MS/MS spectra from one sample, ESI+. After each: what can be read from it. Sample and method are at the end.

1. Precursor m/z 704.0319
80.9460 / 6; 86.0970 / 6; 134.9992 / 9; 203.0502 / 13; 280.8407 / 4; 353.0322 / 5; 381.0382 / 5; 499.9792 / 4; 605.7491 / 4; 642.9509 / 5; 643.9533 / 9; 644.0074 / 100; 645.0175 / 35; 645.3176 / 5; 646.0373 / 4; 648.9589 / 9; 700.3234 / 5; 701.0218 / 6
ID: Losses from the precursor: C2H4O2 to 644.0074. Low-mass fragments fit 86.0970 C5H12N+. Eluted at 33 s.

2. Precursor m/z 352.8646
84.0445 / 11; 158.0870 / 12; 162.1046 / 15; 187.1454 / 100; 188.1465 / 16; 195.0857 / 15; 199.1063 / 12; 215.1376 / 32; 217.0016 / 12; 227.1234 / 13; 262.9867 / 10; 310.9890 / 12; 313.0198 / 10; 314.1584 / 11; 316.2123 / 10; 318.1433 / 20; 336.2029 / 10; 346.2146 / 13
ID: Low-mass fragments fit 84.0445 C4H6NO+. Eluted at 139 s.

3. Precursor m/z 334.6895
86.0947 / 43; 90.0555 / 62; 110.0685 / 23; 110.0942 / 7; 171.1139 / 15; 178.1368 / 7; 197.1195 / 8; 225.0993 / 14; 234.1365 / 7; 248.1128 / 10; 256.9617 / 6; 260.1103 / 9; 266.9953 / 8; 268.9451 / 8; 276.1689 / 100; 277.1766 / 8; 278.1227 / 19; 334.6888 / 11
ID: Low-mass fragments fit 90.0555 C3H8NO2+, 86.0947 C5H12N+. Eluted at 140 s.

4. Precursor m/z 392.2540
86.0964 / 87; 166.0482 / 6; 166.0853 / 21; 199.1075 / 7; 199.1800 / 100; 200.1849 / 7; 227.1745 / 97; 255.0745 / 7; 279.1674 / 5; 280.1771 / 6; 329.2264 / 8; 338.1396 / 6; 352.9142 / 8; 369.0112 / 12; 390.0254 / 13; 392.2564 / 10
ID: [M+H]+ of C21H33N3O4; a weak lead is Leu-Leu-Phe, CC(C)CC(N)C(=O)NC(CC(C)C)C(=O)NC(Cc1ccccc1)C(=O)O or something close to it. Eluted at 173 s.
Annotated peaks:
m/z 392.2564 C21H34N3O4+ precursor
m/z 279.1674 C15H23N2O3+
m/z 227.1745 C12H23N2O2+
m/z 199.1800 C11H23N2O+
m/z 199.1075 C9H15N2O3+
m/z 166.0853 C9H12NO2+
m/z 166.0482 C8H8NO3+
m/z 86.0964 C5H12N+
Possible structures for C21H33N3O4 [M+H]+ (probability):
Leu-Leu-Phe, CC(C)CC(N)C(=O)NC(CC(C)C)C(=O)NC(Cc1ccccc1)C(=O)O (0.06)
Ile-Leu-Phe, CCC(C)C(N)C(=O)NC(CC(C)C)C(=O)NC(Cc1ccccc1)C(=O)O (0.06)
Ile-Ile-Phe, CCC(C)C(N)C(=O)NC(C(=O)NC(Cc1ccccc1)C(=O)O)C(C)CC (0.04)
Leu-Ile-Phe, CCC(C)C(NC(=O)C(N)CC(C)C)C(=O)NC(Cc1ccccc1)C(=O)O (0.04)
not listed (0.80)

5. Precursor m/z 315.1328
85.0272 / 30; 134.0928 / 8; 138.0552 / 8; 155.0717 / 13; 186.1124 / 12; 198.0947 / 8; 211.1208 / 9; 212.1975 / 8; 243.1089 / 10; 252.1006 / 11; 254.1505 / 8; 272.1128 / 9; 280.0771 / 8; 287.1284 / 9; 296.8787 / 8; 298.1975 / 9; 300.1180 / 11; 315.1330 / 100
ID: Unknown. Eluted at 205 s.

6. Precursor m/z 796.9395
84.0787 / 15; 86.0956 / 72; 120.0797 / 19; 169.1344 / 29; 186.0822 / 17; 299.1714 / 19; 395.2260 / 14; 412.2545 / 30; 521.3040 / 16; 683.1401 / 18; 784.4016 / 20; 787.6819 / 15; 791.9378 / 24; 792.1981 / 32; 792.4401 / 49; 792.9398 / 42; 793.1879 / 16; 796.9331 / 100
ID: Low-mass fragments fit 169.1344 C9H17N2O+, 86.0956 C5H12N+. Eluted at 209 s.

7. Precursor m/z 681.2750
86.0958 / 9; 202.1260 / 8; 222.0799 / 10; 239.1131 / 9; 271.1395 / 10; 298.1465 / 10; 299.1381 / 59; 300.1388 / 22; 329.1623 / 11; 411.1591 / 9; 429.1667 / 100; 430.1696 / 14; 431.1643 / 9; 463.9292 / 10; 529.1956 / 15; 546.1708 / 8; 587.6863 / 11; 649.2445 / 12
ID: Losses from the precursor: CH4O to 649.2445. Low-mass fragments fit 86.0958 C5H12N+. Eluted at 211 s.

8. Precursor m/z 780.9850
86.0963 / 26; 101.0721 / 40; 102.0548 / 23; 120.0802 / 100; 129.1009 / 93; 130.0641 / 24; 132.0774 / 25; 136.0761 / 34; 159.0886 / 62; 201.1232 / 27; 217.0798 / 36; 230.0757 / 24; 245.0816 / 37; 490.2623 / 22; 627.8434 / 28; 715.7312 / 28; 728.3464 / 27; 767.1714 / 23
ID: Low-mass fragments fit 102.0548 C4H8NO2+, 101.0721 C4H9N2O+, 86.0963 C5H12N+. Eluted at 214 s.

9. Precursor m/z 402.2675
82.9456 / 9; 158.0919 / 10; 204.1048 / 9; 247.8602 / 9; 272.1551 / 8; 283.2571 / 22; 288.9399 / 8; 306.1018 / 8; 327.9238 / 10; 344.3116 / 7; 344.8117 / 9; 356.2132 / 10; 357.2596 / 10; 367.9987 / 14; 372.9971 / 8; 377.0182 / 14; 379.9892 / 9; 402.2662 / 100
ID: Best ion formula, uncertain: C24H36NO4+. This scan alone may not settle the call. Eluted at 274 s.

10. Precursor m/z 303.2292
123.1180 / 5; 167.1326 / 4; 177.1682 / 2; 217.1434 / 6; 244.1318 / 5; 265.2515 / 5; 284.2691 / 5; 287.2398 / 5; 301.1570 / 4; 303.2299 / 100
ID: Composition C18H32NaO2+; not identified further. This ion alone may not settle the call. Eluted at 315 s.

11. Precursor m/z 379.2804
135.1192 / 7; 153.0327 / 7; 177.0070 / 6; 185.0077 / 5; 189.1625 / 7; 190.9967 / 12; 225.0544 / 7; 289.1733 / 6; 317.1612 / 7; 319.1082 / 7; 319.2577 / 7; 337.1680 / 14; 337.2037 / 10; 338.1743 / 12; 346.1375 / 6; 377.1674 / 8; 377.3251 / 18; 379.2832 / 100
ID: Best ion formula, uncertain: C23H39O4+. This scan alone may not settle the call. Eluted at 316 s.

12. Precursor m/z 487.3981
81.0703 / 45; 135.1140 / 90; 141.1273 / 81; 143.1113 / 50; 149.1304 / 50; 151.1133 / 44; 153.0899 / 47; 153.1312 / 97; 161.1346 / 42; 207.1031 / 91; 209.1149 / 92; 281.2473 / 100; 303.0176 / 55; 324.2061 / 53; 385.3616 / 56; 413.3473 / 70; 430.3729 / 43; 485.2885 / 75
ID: Best ion formula, uncertain: C28H55O6+. This scan alone may not settle the call. Much of the strong signal is not assigned to this ion. Eluted at 318 s.

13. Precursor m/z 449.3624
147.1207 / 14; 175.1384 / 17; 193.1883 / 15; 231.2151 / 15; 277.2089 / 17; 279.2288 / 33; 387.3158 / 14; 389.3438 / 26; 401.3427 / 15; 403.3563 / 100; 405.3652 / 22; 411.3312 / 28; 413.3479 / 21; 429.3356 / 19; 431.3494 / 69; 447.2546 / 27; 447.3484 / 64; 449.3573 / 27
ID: Best ion formula, uncertain: C28H49O4+. Eluted at 322 s.

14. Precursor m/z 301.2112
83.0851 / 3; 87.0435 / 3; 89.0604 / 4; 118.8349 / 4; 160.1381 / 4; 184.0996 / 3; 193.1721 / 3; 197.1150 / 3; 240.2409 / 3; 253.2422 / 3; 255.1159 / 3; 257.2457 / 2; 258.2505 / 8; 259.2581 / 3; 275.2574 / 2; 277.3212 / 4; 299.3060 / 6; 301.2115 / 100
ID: Low-mass fragments fit 89.0604 C4H9O2+, 87.0435 C4H7O2+, 83.0851 C6H11+. Eluted at 326 s.

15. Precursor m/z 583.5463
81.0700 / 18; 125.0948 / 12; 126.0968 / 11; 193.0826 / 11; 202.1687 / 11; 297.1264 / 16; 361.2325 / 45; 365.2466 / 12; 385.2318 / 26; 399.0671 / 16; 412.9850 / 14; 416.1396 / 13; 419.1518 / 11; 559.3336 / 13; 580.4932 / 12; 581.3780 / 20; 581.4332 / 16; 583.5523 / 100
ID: Low-mass fragments fit 81.0700 C6H9+. Eluted at 336 s.

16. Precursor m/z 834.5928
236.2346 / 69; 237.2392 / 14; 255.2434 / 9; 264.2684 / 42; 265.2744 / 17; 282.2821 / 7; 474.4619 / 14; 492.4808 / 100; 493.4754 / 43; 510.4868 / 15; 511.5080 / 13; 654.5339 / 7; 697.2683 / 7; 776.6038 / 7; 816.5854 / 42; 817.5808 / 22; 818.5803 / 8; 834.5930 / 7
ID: Composition C44H84NO13+; not identified further. Class: Sphingolipids. Eluted at 344 s.
Annotated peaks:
m/z 834.5930 C44H84NO13+ precursor
m/z 816.5854 C44H82NO12+ (loss of H2O)
m/z 654.5339 C38H72NO7+
m/z 511.5080 C33H67O3+
m/z 510.4868 C32H64NO3+
m/z 474.4619 C32H60NO+
m/z 264.2684 C18H34N+
m/z 236.2346 C16H30N+

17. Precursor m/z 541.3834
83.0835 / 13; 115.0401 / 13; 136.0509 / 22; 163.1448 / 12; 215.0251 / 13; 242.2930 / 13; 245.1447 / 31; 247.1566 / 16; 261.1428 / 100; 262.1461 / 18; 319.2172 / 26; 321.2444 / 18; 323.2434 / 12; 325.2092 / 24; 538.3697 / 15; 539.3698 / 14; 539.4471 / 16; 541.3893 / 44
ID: Best ion formula, uncertain: C32H54NaO5+. This ion alone may not settle the call. Eluted at 348 s.

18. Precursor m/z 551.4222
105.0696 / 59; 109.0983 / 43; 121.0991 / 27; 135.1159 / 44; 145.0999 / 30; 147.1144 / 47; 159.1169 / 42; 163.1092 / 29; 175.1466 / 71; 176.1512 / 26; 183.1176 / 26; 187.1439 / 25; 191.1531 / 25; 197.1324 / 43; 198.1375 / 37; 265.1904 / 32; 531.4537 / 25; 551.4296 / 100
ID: Best ion formula, uncertain: C40H55O+. This scan alone may not settle the call. Eluted at 349 s.

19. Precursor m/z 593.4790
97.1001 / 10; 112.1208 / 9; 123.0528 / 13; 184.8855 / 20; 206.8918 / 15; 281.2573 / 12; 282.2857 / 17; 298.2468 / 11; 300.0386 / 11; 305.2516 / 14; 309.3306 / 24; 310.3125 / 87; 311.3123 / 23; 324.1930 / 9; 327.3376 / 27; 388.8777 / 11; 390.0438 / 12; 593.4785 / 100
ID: Low-mass fragments fit 97.1001 C7H13+. Eluted at 385 s.

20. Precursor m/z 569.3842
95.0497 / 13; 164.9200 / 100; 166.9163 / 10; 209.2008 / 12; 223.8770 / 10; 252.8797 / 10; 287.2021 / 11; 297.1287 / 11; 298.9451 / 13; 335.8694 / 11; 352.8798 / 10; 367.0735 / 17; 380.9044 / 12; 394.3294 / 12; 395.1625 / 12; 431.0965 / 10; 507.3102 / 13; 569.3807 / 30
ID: Composition C33H54NaO6+; not identified further. This ion alone may not settle the call. Much of the strong signal is not assigned to this ion. Eluted at 429 s.

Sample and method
Species: Homo sapiens
Acquired on: maXis
Study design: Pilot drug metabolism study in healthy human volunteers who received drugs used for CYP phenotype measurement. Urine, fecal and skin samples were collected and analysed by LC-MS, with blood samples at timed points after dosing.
Title: DrugMetabolism
